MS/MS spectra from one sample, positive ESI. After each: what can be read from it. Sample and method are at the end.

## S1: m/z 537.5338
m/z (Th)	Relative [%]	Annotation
282.279	100.0	C18H36NO+
283.281	20.6
281.292	13.0
299.303	11.8	C18H39N2O+
336.792	2.9
381.808	2.4
318.789	2.3
300.313	2.2
284.280	1.9
310.312	1.9
363.780	1.9
281.237	1.6
426.800	1.5
254.238	1.4
282.866	1.3
408.793	1.3
253.266	1.2
126.024	1.1
199.782	1.1
215.781	1.1
ID: Likely formula C34H68N2O2 ([M+H]+, ion C34H69N2O2+). A better scan would help confirm this. tR 10.2 min.
Structure candidates for C34H68N2O2 [M+H]+, most likely first: N-[2-(hexadecanoylamino)ethyl]hexadecanamide, CCCCCCCCCCCCCCCC(=O)NCCNC(=O)CCCCCCCCCCCCCCC, p=45%; other, p=55%

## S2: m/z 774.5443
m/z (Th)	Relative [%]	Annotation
184.073	100.0
385.273	13.7
386.267	12.5
91.054	11.8	C7H7+
95.088	10.6
290.282	8.6	C20H36N+
185.078	6.9
183.115	6.4	C7H20O3P+
79.055	6.3	C6H7+
729.242	6.1
121.105	6.0
281.294	5.6
185.049	5.2
631.550	5.2
ID: Best ion formula, uncertain: C45H77NO7P+. tR 9.6 min.

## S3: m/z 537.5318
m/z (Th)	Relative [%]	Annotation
282.279	100.0	C18H36NO+
299.304	34.0	C18H39N2O+
281.299	17.7
283.288	8.9
264.276	8.6
363.791	7.6
137.055	5.6
318.801	5.6
310.302	5.5
ID: Tentatively N-[2-(hexadecanoylamino)ethyl]hexadecanamide, CCCCCCCCCCCCCCCC(=O)NCCNC(=O)CCCCCCCCCCCCCCC or a related isomer (C34H68N2O2, [M+H]+). Likely class: Fatty Acyls. tR 10.2 min.
Structure candidates for C34H68N2O2 [M+H]+, most likely first: N-[2-(hexadecanoylamino)ethyl]hexadecanamide, CCCCCCCCCCCCCCCC(=O)NCCNC(=O)CCCCCCCCCCCCCCC, p=67%; other, p=33%

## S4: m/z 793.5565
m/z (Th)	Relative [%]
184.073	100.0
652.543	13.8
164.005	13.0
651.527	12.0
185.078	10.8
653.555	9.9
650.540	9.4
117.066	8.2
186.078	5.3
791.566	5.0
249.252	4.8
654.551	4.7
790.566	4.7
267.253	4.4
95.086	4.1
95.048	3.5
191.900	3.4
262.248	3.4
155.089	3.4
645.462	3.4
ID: Best ion formula, uncertain: C45H79NO8P+. Likely class: Glycerophospholipids. What was isolated is the M+1 isotope of that ion. tR 10.4 min.

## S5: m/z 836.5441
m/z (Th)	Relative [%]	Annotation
184.073	100.0
185.074	11.3
651.540	10.4
207.998	6.4
283.993	5.6	C10H7NO7P+
186.077	5.3
653.545	4.5
268.276	3.8
259.963	3.4
155.006	3.3
289.211	3.3
229.984	3.1
146.983	3.0
649.493	2.9
832.627	2.8
157.103	2.7
265.988	2.7
ID: Likely formula C46H78NO10P ([M+H]+, ion C46H79NO10P+). Likely class: Glycerophospholipids. tR 9.2 min.

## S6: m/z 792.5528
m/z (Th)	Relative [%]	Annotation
184.073	100.0
164.007	12.6
185.077	11.8
651.517	8.6
341.299	6.0
627.538	4.9
604.533	4.4
652.542	4.0	C39H75NO4P+
163.980	3.9
109.101	3.2
667.517	3.2
95.085	3.1
133.063	3.1
367.312	2.9
386.281	2.8
147.121	2.8
82.917	2.7
338.273	2.7
480.019	2.6
653.548	2.6
ID: Best ion formula, uncertain: C45H79NO8P+. Likely class: Glycerophospholipids. tR 10.5 min.

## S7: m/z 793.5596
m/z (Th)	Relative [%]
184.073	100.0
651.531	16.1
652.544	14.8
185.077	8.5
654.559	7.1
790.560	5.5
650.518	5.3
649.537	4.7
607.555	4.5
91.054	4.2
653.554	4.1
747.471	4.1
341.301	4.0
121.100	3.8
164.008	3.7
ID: Best ion formula, uncertain: C45H79NO8P+. What was isolated is the M+1 isotope of that ion. tR 10.4 min.

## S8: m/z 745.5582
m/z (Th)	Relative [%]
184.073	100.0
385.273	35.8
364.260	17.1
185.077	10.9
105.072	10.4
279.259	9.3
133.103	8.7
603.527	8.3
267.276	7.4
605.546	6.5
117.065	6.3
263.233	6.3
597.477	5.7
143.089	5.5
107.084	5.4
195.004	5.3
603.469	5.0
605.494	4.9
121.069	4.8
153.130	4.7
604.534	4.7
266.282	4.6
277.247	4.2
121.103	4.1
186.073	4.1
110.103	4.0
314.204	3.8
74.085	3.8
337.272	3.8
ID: Best ion formula, uncertain: C41H79NO8P+. tR 9.5 min.

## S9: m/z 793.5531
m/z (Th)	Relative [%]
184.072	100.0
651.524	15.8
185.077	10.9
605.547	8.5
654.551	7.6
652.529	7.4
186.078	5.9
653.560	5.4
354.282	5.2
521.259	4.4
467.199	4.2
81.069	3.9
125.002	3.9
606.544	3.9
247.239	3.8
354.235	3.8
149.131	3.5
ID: Best ion formula, uncertain: C45H79NO8P+. What was isolated is the M+1 isotope of that ion. tR 8.2 min.

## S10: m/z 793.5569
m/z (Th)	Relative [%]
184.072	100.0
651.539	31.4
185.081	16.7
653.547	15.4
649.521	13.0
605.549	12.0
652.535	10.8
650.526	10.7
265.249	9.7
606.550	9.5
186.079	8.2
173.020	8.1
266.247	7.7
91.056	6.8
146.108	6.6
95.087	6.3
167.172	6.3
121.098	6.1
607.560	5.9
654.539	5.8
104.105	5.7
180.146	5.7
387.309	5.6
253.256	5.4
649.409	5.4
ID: Best ion formula, uncertain: C45H79NO8P+. What was isolated is the M+1 isotope of that ion. tR 8.5 min.

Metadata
Instrument: maXis
Method: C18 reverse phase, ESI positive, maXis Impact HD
Run type: blank
Title: Antibiotic Mice All Tissue
Tags: Antibiotics, Bile Acids, Mice tissue
MassIVE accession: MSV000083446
